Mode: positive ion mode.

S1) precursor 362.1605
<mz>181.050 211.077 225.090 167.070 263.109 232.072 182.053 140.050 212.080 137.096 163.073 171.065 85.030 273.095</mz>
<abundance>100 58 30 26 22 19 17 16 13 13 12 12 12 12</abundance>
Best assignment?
Best ion formula, uncertain: C19H24NO6+. Estimated probability 0.56. RT 2.7 min.
Fragment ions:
  137.096 C9H13O+
  140.050 C10H6N+
  167.070 C9H11O3+
  171.065 C8H11O4+
  181.050 C9H9O4+
  211.077 C14H11O2+
  225.090 C15H13O2+
  232.072 C13H12O4+•

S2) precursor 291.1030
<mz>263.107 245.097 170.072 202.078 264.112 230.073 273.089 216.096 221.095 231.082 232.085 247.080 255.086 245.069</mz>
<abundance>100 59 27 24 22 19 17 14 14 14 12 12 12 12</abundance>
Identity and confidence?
Precursor loses CO to 263.107, CH2O2 to 245.097, C2H4O2 to 231.082. RT 3.1 min.

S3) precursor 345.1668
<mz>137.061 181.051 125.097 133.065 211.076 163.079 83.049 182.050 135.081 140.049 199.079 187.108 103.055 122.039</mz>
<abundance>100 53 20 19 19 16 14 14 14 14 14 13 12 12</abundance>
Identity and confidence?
Low-mass fragments fit 135.081 C9H11O+, 125.097 C8H13O+, 103.055 C8H7+. RT 3.2 min.

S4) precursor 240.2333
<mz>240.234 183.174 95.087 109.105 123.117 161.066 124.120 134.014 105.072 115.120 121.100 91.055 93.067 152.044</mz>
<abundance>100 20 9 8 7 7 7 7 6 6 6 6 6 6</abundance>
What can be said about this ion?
Ion formula C15H30NO+; adduct and structure open. A better scan would help confirm this. RT 4.7 min.

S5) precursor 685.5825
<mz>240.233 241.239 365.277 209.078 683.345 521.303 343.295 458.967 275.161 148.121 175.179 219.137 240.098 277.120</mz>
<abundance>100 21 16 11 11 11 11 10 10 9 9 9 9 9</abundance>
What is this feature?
Best ion formula, uncertain: C38H77N4O6+. This ion alone may not settle the call. Estimated probability 0.51. RT 4.8 min.
Fragment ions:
  209.078 C9H11N3O3+•
  240.098 C10H14N3O4+
  240.233 C15H30NO+
  275.161 C12H23N2O5+
  277.120 C14H17N2O4+
  343.295 C19H39N2O3+
  365.277 C16H37N4O5+

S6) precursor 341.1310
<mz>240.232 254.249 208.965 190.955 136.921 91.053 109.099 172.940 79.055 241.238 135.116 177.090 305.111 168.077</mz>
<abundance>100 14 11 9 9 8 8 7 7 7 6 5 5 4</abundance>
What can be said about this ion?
Low-mass fragments fit 135.116 C10H15+, 79.055 C6H7+. RT 5.1 min.

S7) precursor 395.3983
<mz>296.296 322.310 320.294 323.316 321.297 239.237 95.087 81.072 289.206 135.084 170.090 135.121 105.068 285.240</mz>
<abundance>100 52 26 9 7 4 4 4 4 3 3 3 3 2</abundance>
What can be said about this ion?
Candidate ion formulas, none certain: C25H51N2O+ 0.17. RT 6.2 min.

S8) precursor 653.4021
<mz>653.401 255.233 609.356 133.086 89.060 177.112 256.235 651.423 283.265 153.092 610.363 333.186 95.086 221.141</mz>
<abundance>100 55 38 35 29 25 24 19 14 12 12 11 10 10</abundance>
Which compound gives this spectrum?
Low-mass fragments fit 95.086 C7H11+, 89.060 C4H9O2+. RT 6.3 min.

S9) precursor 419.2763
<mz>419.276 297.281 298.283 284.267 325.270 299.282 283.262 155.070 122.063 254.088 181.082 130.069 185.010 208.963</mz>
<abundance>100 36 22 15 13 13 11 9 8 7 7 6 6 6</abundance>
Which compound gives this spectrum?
Best ion formula, uncertain: C23H40NaO5+. This ion alone may not settle the call. RT 6.4 min.

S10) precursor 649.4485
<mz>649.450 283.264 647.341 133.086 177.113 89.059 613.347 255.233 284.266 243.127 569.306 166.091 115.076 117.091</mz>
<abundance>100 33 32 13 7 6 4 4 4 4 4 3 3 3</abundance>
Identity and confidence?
Low-mass fragments fit 115.076 C6H11O2+, 89.059 C4H9O2+. RT 6.5 min.

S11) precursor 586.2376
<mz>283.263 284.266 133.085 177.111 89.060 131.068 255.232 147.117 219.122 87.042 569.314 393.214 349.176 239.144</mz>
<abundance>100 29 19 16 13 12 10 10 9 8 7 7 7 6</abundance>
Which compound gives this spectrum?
Low-mass fragments fit 147.117 C11H15+, 89.060 C4H9O2+. RT 6.6 min.

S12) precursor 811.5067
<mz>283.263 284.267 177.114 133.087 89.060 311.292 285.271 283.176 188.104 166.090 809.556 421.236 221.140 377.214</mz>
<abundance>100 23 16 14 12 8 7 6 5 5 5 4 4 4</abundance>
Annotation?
Low-mass fragments fit 89.060 C4H9O2+. RT 6.8 min.

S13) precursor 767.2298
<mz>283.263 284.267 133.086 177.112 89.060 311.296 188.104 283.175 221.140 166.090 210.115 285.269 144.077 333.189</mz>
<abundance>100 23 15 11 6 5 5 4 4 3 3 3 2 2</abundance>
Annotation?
Low-mass fragments fit 89.060 C4H9O2+. RT 6.8 min.

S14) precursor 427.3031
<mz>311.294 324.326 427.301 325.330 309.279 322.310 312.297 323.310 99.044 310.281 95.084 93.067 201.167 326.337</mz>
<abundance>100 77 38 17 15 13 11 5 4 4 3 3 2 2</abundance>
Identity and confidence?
Ion formula C22H44NaO6+; adduct and structure open. This ion alone may not settle the call. RT 6.8 min.

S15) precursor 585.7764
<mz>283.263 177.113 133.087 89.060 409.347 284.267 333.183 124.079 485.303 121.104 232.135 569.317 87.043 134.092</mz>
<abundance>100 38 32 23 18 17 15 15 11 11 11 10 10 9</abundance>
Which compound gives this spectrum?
Low-mass fragments fit 89.060 C4H9O2+. RT 6.8 min.

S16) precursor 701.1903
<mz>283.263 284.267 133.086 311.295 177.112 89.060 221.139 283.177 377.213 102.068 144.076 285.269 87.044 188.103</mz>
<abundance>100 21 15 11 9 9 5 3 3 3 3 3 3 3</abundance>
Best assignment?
Low-mass fragments fit 89.060 C4H9O2+. RT 6.9 min.

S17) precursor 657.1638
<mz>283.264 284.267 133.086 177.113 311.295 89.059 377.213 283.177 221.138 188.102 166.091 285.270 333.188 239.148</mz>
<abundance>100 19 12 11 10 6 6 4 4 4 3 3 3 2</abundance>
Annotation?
Low-mass fragments fit 89.059 C4H9O2+. RT 6.9 min.

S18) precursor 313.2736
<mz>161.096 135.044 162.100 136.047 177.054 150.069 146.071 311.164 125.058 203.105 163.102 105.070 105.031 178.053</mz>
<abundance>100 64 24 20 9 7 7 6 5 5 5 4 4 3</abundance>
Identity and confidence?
Best ion formula, uncertain: C19H37O3+. A better scan would help confirm this. RT 7.1 min.

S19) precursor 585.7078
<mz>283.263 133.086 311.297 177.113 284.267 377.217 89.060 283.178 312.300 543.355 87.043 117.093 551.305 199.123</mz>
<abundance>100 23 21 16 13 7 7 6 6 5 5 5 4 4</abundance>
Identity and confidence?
Low-mass fragments fit 89.060 C4H9O2+. RT 7.1 min.

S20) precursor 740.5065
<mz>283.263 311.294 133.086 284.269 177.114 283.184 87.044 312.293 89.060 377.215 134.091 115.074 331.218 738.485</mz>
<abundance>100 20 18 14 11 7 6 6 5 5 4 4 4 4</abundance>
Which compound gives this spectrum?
Low-mass fragments fit 89.060 C4H9O2+, 87.044 C4H7O2+. RT 7.2 min.

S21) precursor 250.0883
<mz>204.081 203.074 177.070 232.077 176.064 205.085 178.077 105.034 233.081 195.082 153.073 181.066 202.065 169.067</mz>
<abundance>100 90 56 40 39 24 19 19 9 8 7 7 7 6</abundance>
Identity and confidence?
Precursor loses H2O to 232.077. RT 7.2 min.

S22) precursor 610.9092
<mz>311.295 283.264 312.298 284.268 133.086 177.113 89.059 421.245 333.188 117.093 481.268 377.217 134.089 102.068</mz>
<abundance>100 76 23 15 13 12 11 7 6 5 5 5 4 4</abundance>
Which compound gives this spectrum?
Low-mass fragments fit 89.059 C4H9O2+. RT 7.3 min.

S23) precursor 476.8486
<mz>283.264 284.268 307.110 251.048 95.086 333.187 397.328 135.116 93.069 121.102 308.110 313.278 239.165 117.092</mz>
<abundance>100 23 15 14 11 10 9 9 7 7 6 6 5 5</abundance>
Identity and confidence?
Low-mass fragments fit 135.116 C10H15+, 121.102 C9H13+, 95.086 C7H11+, 93.069 C7H9+. RT 7.4 min.

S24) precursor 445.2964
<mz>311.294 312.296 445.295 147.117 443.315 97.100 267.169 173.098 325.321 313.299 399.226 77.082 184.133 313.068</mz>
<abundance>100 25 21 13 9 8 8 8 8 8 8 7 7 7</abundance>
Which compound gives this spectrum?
Low-mass fragments fit 147.117 C11H15+, 97.100 C7H13+. RT 7.4 min.

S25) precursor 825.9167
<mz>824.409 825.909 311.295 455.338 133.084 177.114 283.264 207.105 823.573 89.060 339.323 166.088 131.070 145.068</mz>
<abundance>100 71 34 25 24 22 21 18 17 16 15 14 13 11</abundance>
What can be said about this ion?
Low-mass fragments fit 89.060 C4H9O2+. RT 7.5 min.

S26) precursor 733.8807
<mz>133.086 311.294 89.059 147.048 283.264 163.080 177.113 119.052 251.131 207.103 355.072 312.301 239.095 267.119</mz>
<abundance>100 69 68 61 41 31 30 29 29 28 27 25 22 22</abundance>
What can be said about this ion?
Low-mass fragments fit 89.059 C4H9O2+. RT 7.6 min.

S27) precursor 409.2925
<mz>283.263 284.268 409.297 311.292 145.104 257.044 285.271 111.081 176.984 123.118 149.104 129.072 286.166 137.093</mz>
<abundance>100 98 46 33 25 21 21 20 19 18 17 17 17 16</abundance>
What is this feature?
Low-mass fragments fit 111.081 C7H11O+. RT 7.6 min.

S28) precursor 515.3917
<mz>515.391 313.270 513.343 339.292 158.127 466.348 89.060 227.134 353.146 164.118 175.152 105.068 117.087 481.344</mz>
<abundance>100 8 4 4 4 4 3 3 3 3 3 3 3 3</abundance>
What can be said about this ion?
Best ion formula, uncertain: C27H56NaO7+. This ion alone may not settle the call. RT 7.6 min.

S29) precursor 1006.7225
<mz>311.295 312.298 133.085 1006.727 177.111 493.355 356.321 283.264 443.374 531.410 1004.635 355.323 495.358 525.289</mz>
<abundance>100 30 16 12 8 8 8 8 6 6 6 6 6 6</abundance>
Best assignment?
C50H104NO18+; most likely C50H100O18 as [M+NH4]+. No structure assigned. A better scan would help confirm this. Estimated probability 0.87. RT 7.9 min.
Fragment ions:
  311.295 C20H39O2+
  443.374 C26H51O5+
  493.355 C29H49O6+
  1006.727 precursor
Ranked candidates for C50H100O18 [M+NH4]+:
  CCCCCCCCCCCCCCCCCC(=O)OCCOCCOCCOCCOCCOCCOCCOCCOCCOCCOCCOCCOCCOCCOCCOCCO (in silico), p=17%
  not listed, p=83%

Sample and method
Species: Homo sapiens
MS platform: maXis
Study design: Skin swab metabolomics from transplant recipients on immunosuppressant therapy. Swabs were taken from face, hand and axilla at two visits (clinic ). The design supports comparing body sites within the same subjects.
This injection: extract: methanol 100%; time: clinic visit; side: Left; clinical group: transplant recipients, chronic illness; method: reverse phase C18, ESI positive, maXis Impact HD; material: hand skin swab; treatment: immunosuppressant therapy after organ transplant
Data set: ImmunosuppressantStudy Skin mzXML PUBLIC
